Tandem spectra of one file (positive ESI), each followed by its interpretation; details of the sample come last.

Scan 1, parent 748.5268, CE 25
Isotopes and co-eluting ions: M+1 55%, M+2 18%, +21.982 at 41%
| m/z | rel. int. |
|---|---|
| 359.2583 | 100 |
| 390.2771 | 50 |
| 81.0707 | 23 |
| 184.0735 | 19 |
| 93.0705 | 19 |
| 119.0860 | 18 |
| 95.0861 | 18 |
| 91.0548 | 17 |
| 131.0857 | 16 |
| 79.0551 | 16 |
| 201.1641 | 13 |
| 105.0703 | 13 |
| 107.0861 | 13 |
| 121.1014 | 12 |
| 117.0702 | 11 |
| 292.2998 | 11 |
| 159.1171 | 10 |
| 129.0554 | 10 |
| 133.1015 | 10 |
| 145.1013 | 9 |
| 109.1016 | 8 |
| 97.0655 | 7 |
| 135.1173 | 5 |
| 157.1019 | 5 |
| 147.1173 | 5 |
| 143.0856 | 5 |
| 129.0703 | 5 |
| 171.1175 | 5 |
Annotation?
The ion is C43H75NO7P+. Class: Glycerophospholipids. (p = 0.96). tR 512 s.
Peaks: 79.0551: C6H7+ | 81.0707: C6H9+ | 91.0548: C7H7+ | 93.0705: C7H9+ | 95.0861: C7H11+ | 97.0655: C6H9O+ | 105.0703: C8H9+ | 107.0861: C8H11+ | 109.1016: C8H13+ | 117.0702: C9H9+ | 119.0860: C9H11+ | 121.1014: C9H13+ | 129.0554: C6H9O3+ | 129.0703: C10H9+ | 131.0857: C10H11+ | 133.1015: C10H13+ | 135.1173: C10H15+ | 143.0856: C11H11+ | 145.1013: C11H13+ | 147.1173: C11H15+ | 157.1019: C12H13+ | 159.1171: C12H15+ | 171.1175: C13H15+ | 184.0735: C5H15NO4P+ | 201.1641: C15H21+ | 390.2771: C24H38O4+•

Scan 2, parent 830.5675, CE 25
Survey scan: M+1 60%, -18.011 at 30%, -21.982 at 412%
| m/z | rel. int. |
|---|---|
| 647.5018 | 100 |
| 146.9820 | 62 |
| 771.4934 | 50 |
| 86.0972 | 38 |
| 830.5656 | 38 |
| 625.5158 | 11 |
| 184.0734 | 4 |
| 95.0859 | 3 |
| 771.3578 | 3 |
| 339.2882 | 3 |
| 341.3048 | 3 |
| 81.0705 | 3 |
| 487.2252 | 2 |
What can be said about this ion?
Likely formula C46H82NO8P ([M+Na]+, ion C46H82NNaO8P+). Class: Glycerophospholipids. (p = 0.76). tR 523 s.
Peaks: 86.0972: C5H12N+ | 146.9820: C2H5NaO4P+ | 647.5018: C34H73NaO7P+ | 830.5656: C46H82NNaO8P+ precursor

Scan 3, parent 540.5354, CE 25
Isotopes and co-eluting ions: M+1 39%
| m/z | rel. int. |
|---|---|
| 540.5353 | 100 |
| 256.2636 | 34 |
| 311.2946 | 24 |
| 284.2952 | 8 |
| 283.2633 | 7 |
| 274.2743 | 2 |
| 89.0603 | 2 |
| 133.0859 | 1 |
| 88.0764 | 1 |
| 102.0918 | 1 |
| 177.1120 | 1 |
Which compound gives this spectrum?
The ion is C34H70NO3+. tR 527 s.

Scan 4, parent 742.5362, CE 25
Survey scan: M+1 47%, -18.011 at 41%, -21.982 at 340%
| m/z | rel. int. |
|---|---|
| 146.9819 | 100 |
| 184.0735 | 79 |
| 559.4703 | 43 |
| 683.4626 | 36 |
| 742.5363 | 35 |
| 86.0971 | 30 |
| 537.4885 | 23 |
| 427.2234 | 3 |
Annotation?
Likely the lipid PC 31:0 (C39H78NO8P, [M+Na]+). (p = 0.81). tR 526 s.
Peaks: 86.0971: C5H12N+ | 146.9819: C2H5NaO4P+ | 537.4885: C32H66NaO4+ | 742.5363: C39H78NNaO8P+ precursor

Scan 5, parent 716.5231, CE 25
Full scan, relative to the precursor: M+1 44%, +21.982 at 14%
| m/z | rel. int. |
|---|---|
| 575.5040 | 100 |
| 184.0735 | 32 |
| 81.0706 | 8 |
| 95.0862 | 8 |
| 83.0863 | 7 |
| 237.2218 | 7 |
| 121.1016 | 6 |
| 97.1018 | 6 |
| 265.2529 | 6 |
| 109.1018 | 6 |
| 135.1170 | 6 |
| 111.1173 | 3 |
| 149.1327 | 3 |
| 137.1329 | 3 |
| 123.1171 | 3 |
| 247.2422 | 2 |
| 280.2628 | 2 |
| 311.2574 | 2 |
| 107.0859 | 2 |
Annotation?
The ion is C39H75NO8P+. tR 522 s.

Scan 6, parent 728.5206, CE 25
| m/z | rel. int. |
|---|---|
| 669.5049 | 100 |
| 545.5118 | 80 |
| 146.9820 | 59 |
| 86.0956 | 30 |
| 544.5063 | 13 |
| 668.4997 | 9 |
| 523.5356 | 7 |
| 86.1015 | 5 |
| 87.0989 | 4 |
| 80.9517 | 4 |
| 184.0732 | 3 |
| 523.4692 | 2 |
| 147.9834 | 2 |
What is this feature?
The ion is C38H76NNaO8P+. This scan alone may not settle the call. The spectrum may be mixed. tR 515 s.

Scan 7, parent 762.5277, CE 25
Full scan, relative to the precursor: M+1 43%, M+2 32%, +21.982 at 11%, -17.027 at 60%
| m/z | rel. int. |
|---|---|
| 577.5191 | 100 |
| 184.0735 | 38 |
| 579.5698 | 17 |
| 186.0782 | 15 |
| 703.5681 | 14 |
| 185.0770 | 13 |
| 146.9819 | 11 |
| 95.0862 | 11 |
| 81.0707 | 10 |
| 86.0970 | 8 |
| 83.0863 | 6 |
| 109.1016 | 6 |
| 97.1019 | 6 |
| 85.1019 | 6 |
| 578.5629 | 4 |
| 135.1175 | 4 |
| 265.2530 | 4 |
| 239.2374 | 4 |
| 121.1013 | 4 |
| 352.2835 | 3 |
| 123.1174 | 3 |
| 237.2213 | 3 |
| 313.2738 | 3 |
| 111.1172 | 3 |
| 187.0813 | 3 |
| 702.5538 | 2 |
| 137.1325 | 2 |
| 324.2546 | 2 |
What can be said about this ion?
The ion is C40H77NO10P+. tR 507 s.

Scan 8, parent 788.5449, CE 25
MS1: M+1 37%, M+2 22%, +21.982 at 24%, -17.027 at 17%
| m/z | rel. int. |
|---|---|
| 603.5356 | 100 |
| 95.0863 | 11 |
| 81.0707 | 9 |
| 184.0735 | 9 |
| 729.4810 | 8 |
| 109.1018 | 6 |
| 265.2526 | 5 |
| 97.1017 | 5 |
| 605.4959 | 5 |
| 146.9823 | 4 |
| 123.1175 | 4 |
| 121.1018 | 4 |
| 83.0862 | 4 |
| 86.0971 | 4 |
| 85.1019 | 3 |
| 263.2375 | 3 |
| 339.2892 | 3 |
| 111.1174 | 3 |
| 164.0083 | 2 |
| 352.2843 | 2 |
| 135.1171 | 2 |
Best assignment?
The ion is C42H79NO10P+. tR 516 s.

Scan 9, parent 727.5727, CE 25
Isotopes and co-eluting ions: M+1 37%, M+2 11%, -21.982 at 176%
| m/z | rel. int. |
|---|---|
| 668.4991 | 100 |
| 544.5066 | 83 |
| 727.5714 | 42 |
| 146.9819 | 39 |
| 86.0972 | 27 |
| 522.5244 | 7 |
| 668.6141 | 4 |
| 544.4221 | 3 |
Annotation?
The ion is C39H81N2NaO6P+. tR 526 s.

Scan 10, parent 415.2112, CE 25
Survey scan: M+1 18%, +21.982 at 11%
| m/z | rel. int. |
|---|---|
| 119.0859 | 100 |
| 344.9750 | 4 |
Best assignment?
Ion formula probably C24H31O6+. (p = 0.52). tR 521 s.
Peaks: 119.0859: C9H11+
Structure candidates for C24H32O7 [M+H-H2O]+, most likely first: Schizandrin, COc1cc2c(c(OC)c1OC)-c1c(cc(OC)c(OC)c1OC)CC(C)(O)C(C)C2, p=30% | not listed, p=70%

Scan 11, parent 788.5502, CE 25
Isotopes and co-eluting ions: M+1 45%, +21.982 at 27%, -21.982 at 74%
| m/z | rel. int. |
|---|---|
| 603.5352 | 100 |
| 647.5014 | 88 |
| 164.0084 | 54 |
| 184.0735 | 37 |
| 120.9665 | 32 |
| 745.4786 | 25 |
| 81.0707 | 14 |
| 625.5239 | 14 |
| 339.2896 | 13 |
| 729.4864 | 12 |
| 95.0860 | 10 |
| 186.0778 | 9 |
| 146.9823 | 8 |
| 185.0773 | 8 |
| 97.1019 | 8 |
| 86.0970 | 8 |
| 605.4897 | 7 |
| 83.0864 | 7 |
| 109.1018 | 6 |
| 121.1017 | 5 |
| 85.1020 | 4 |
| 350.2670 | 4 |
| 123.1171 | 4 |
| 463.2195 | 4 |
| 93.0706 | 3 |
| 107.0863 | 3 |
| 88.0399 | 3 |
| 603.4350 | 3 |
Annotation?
By mass alone: 121.1017 C9H13+, 109.1018 C8H13+, 97.1019 C7H13+, 95.0860 C7H11+, 86.0970 C5H12N+, 83.0864 C6H11+, 81.0707 C6H9+. Formula: undetermined. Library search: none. tR 525 s.

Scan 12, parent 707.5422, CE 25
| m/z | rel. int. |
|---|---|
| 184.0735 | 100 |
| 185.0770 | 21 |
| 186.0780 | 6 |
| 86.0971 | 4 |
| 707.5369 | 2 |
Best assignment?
Likely the lipid PC 30:0 (C38H76NO8P, [M+H]+). The selected precursor is its M+1 isotope peak. (p = 0.89) The spectrum may be mixed. tR 521 s.

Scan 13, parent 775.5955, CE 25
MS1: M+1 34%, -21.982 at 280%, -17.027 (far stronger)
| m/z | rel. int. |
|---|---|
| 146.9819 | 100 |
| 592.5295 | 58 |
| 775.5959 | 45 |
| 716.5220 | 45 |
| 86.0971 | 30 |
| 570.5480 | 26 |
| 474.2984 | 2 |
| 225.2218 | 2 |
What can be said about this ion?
The ion is C42H84N2O8P+. This ion alone may not settle the call. tR 526 s.

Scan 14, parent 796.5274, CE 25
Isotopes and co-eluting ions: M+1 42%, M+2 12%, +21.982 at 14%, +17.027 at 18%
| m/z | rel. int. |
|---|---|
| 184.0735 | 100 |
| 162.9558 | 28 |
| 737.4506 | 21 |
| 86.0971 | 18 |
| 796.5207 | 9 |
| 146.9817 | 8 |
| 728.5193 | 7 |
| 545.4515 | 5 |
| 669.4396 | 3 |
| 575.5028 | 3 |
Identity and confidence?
Likely the lipid PC 34:2 (C42H80NO8P, [M+K]+). This ion alone may not settle the call. (p = 0.74). tR 506 s.
Peaks: 86.0971: C5H12N+ | 162.9558: C2H5KO4P+ | 796.5207: C42H80KNO8P+ precursor

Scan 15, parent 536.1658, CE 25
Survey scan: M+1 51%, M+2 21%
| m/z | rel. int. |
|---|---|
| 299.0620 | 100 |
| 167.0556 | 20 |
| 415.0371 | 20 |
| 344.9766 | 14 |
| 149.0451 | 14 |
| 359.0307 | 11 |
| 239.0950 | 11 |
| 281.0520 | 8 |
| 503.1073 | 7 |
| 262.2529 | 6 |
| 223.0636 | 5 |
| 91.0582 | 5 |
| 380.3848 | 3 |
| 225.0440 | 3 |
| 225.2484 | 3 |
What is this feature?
Likely siloxane background ion. (p = 0.95). tR 520 s.

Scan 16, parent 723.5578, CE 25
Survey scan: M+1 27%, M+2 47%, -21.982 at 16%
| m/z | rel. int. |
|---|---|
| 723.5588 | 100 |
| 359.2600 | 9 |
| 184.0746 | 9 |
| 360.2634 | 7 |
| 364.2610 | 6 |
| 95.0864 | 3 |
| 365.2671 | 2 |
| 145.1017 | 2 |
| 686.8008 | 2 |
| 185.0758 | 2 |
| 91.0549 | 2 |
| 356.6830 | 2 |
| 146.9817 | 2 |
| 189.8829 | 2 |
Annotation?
By mass alone: 145.1017 C11H13+, 95.0864 C7H11+, 91.0549 C7H7+. Commonly read as 91.0549 (benzyl or tropylium), though other structures fit. Formula: undetermined. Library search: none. tR 518 s.

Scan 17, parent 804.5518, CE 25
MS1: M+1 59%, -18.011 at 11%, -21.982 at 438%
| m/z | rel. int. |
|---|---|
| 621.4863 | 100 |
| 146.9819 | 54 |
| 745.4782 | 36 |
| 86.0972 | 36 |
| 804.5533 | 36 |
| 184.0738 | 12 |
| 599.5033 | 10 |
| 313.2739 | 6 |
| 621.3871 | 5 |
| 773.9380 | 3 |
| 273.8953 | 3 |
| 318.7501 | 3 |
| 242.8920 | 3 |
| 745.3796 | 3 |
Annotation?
The ion is C44H80NNaO8P+. tR 516 s.

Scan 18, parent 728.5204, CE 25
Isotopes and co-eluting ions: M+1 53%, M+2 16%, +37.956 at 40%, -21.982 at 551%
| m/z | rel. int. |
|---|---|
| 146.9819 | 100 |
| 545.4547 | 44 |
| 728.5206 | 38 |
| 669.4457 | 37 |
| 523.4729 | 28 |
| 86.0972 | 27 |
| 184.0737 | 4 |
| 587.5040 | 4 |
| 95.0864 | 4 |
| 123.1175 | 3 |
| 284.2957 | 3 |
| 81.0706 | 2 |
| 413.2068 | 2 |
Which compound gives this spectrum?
Likely formula C38H76NO8P ([M+Na]+, ion C38H76NNaO8P+). Class: Glycerophospholipids. (p = 0.89). tR 505 s.
Peaks: 86.0972: C5H12N+ | 146.9819: C2H5NaO4P+ | 523.4729: C31H64NaO4+ | 587.5040: C36H68NaO4+ | 728.5206: C38H76NNaO8P+ precursor

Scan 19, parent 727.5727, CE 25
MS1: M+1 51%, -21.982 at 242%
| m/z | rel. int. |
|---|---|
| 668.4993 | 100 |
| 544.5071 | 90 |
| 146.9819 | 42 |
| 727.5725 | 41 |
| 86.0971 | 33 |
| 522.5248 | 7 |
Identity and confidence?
The ion is C39H81N2NaO6P+. tR 519 s.

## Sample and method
Organism: Homo sapiens
Mass spectrometer: Thermo Q Exactive Orbitrap
Sample: a blank or control run
Strain: RCC4
Extract: methanol-chloroform lipid extraction
Material: renal cancer cells
Genotype: control shRNA (shNC)
Medium: DMEM with 10% fetal bovine serum
Method: positive ion mode
Dataset: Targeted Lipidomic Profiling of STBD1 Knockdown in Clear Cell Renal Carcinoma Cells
